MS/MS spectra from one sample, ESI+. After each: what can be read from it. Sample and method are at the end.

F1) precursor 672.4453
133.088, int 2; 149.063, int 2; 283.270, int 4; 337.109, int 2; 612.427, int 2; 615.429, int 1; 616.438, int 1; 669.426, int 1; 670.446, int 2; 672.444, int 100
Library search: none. No formula scored well. Losses from the precursor: C2H4O2 to 612.427. Elutes at 499 s.

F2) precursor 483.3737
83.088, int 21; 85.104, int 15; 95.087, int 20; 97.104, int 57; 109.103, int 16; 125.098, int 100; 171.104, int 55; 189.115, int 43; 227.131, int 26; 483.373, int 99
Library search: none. No formula scored well. By mass alone: 125.098 C8H13O+, 109.103 C8H13+, 95.087 C7H11+. Elutes at 514 s.

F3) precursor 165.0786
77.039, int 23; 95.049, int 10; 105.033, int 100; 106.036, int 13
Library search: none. Ranked ion formulas (unconfirmed): C7H9N4O+ (score 0.33, explains 75%). Elutes at 406 s.

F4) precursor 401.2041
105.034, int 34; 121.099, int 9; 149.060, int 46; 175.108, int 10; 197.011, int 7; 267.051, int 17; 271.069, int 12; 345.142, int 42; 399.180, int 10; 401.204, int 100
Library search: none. No formula scored well. Losses from the precursor: C4H8 to 345.142. Elutes at 384 s.

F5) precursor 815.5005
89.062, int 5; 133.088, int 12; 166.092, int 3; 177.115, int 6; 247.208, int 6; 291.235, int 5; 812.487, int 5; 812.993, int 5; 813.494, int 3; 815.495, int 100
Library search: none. No formula scored well. By mass alone: 89.062 C4H9O2+. Possible markers: 89.062 (polyethylene glycol unit). Elutes at 416 s.

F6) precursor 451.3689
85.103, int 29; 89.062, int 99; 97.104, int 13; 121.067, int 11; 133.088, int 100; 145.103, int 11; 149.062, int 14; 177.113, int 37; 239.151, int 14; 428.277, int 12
Ion C24H51O7+, likely [M+H]+ of C24H50O7; structure open. This scan alone may not settle the call. Elutes at 427 s.
Peaks: 239.151 = C10H23O6+; 149.062 = C9H9O2+; 145.103 = C11H13+; 121.067 = C8H9O+; 85.103 = C6H13+
Structure candidates for C24H50O7 [M+H]+, most likely first: 0.40 Hexaethylene glycol monododecyl ether, CCCCCCCCCCCCOCCOCCOCCOCCOCCOCCO; 0.60 none of these

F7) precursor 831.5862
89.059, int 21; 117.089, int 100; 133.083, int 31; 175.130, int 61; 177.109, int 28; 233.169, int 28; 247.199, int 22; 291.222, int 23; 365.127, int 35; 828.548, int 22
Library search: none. No formula scored well. By mass alone: 89.059 C4H9O2+. Possible markers: 89.059 (polyethylene glycol unit). Elutes at 411 s.

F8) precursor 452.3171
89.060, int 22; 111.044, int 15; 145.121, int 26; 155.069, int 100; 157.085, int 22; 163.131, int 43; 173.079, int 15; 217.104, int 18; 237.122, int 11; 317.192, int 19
[M+NH4]+ of C22H42O8; best candidate, uncertain: Bis[2-(2-butoxyethoxy)ethyl] hexandioate, CCCCOCCOCCOC(=O)CCCCC(=O)OCCOCCOCCCC. Elutes at 400 s.
Peaks: 157.085 = C8H13O3+; 155.069 = C8H11O3+; 145.121 = C8H17O2+; 111.044 = C6H7O2+; 89.060 = C4H9O2+
Structure candidates for C22H42O8 [M+NH4]+, most likely first: 0.66 Bis[2-(2-butoxyethoxy)ethyl] hexandioate, CCCCOCCOCCOC(=O)CCCCC(=O)OCCOCCOCCCC; 0.05 bis[2-[2-(2-methylpropoxy)ethoxy]ethyl] hexanedioate, CC(C)COCCOCCOC(=O)CCCCC(=O)OCCOCCOCC(C)C; 0.29 none of these

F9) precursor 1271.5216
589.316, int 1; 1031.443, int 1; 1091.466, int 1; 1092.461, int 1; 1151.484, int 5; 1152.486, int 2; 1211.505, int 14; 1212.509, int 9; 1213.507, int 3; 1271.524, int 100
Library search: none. No formula scored well. Losses from the precursor: C2H4O2 to 1211.505, C6H12O6 to 1091.466. Elutes at 383 s.

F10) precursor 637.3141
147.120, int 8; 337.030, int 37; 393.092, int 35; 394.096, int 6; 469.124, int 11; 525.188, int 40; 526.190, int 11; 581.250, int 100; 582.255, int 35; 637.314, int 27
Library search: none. Ranked ion formulas (unconfirmed): C29H49O15+ (score 0.10, explains 86%). Losses from the precursor: C4H8 to 581.250. Elutes at 496 s.

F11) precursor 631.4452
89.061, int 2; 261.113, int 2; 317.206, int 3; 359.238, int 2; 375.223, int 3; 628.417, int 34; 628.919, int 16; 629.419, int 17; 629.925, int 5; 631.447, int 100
Ion formula probably C32H64NaO10+. Elutes at 500 s.

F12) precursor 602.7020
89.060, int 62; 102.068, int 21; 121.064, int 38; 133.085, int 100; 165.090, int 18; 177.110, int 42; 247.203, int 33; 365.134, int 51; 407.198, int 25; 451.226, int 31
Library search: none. No formula scored well. By mass alone: 89.060 C4H9O2+. Possible markers: 89.060 (polyethylene glycol unit). Elutes at 414 s.

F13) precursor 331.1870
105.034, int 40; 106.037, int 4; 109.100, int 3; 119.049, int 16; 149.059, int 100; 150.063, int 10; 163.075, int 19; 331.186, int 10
Ion C18H28NaO4+, likely [M+Na]+ of C18H28O4; structure open. This ion alone may not settle the call. Elutes at 386 s.
Peaks: 331.186 = C18H28NaO4+ precursor; 119.049 = C8H7O+; 105.034 = C7H5O+

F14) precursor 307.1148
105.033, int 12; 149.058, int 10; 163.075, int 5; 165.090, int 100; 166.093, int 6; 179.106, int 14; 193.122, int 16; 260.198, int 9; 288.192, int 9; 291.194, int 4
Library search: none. No formula scored well. Elutes at 388 s.

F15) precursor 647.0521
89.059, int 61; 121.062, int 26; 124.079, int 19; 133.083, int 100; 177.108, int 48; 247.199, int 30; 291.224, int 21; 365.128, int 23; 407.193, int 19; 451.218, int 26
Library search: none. No formula scored well. By mass alone: 89.059 C4H9O2+. Possible markers: 89.059 (polyethylene glycol unit). Elutes at 412 s.

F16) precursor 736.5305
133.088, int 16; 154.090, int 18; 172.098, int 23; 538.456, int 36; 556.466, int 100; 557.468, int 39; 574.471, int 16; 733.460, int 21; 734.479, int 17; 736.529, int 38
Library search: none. Ranked ion formulas (unconfirmed): C42H75NO7P+ (score 0.12, explains 89%). Losses from the precursor: C6H12O6 to 556.466. Elutes at 495 s.

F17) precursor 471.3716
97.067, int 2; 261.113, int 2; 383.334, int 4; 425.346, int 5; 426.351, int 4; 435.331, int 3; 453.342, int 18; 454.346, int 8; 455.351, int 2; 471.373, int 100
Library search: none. No formula scored well. Losses from the precursor: CH3NO to 426.351. Elutes at 469 s.

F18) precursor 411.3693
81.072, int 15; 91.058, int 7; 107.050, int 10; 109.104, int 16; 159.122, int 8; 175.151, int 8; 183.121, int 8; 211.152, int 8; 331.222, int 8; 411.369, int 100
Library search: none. No formula scored well. Elutes at 477 s.

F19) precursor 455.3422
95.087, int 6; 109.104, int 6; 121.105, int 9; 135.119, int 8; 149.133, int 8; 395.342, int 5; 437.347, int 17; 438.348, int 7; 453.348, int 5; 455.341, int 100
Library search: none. No formula scored well. By mass alone: 95.087 C7H11+. Elutes at 505 s.

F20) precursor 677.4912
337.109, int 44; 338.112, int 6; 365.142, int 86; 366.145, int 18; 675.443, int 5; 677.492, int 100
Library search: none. Ranked ion formulas (unconfirmed): C40H70O6P+ (score 0.17, explains 86%). Elutes at 479 s.

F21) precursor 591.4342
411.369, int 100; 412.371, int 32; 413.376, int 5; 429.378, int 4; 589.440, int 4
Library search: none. Ranked ion formulas (unconfirmed): C29H59N4O8+ (score 0.08, explains 85%). Losses from the precursor: C6H12O6 to 411.369. Elutes at 475 s.

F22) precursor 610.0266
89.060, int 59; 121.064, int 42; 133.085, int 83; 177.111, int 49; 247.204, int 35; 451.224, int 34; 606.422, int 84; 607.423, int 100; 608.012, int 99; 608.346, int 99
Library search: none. No formula scored well. By mass alone: 89.060 C4H9O2+. Possible markers: 89.060 (polyethylene glycol unit). Elutes at 414 s.

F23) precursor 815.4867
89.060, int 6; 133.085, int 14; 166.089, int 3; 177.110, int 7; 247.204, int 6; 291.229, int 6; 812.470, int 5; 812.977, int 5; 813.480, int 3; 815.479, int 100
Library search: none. No formula scored well. By mass alone: 89.060 C4H9O2+. Possible markers: 89.060 (polyethylene glycol unit). Elutes at 414 s.

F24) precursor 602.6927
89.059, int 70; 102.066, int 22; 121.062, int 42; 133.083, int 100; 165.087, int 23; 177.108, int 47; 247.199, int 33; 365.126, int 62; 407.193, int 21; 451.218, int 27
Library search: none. No formula scored well. By mass alone: 89.059 C4H9O2+. Possible markers: 89.059 (polyethylene glycol unit). Elutes at 413 s.

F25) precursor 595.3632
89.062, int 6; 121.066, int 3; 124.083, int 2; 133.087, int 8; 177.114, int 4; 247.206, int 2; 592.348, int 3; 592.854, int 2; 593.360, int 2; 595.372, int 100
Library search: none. No formula scored well. By mass alone: 89.062 C4H9O2+. Possible markers: 89.062 (polyethylene glycol unit). Elutes at 425 s.

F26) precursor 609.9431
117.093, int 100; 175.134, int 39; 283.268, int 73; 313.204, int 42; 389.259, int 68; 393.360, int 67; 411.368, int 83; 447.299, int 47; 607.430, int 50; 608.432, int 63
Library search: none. No formula scored well. By mass alone: 117.093 C6H13O2+. Elutes at 498 s.

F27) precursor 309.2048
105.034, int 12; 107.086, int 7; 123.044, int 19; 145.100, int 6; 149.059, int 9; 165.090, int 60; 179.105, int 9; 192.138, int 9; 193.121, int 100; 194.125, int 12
Ion C18H29O4+, likely [M+H]+ of C18H28O4; structure open. Elutes at 386 s.
Peaks: 193.121 = C12H17O2+; 179.105 = C11H15O2+; 165.090 = C10H13O2+; 149.059 = C9H9O2+; 145.100 = C11H13+; 123.044 = C7H7O2+; 107.086 = C8H11+; 105.034 = C7H5O+

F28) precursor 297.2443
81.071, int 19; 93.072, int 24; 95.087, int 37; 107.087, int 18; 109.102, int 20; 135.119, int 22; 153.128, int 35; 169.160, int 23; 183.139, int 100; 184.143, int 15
The ion is C18H33O3+. This scan alone may not settle the call. Elutes at 425 s.
Peaks: 183.139 = C11H19O2+; 169.160 = C11H21O+; 153.128 = C10H17O+; 135.119 = C10H15+; 109.102 = C8H13+; 107.087 = C8H11+; 95.087 = C7H11+; 93.072 = C7H9+; 81.071 = C6H9+

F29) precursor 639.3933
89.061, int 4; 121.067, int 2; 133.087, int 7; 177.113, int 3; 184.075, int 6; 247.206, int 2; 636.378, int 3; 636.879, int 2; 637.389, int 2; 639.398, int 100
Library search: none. No formula scored well. By mass alone: 89.061 C4H9O2+. Possible markers: 89.061 (polyethylene glycol unit). Elutes at 425 s.

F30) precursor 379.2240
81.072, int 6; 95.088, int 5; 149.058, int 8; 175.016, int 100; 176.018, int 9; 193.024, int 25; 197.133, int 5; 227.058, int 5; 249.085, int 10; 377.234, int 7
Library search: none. No formula scored well. By mass alone: 95.088 C7H11+, 81.072 C6H9+. Elutes at 385 s.

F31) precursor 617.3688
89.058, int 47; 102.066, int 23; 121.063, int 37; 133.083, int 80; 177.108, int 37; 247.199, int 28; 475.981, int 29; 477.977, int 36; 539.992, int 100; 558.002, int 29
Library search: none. No formula scored well. By mass alone: 89.058 C4H9O2+. Possible markers: 89.058 (polyethylene glycol unit). Elutes at 412 s.

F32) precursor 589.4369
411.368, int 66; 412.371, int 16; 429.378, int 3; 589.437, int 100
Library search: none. Ranked ion formulas (unconfirmed): C38H57N2O3+ (score 0.11, explains 69%). Elutes at 482 s.

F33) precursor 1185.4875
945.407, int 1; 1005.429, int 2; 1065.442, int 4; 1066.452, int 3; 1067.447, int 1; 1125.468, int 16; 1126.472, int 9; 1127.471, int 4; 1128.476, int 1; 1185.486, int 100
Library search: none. No formula scored well. Losses from the precursor: C2H4O2 to 1125.468, C6H12O6 to 1005.429. Elutes at 377 s.

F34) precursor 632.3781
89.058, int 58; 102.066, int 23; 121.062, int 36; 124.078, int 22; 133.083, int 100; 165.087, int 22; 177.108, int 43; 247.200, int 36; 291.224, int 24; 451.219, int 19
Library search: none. No formula scored well. By mass alone: 89.058 C4H9O2+. Possible markers: 89.058 (polyethylene glycol unit). Elutes at 412 s.

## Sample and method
Acquired on: maXis
Sample: material: swab
Dataset: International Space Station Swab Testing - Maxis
